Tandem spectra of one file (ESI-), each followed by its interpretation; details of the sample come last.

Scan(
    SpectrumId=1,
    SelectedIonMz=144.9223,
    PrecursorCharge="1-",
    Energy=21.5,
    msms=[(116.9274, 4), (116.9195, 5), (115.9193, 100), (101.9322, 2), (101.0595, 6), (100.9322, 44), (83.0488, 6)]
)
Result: Likely inorganic or metal-containing ion. (p = 0.80). tR 1479 s.

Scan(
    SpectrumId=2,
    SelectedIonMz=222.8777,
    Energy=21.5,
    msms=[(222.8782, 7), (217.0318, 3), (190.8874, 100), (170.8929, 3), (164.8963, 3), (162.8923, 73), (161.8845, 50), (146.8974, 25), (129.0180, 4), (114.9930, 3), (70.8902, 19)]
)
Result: Likely inorganic or metal-containing ion. (p = 0.80). tR 1479 s.

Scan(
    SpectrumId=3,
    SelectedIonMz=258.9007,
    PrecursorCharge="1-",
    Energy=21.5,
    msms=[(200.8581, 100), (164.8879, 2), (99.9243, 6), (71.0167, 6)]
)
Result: Likely inorganic or metal-containing ion. This scan alone may not settle the call. (p = 0.78). tR 1479 s.

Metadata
Sample origin: Solanum lycopersicum
Mass spectrometer: Thermo Q Exactive Plus Orbitrap
Study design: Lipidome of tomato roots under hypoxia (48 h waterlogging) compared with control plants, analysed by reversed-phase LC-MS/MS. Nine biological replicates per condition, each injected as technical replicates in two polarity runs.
Treatment: hypoxia (48 h waterlogging)
Method: C30 reversed phase, negative mode
Material: roots
Extract: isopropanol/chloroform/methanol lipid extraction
Strain: Moneymaker
Study: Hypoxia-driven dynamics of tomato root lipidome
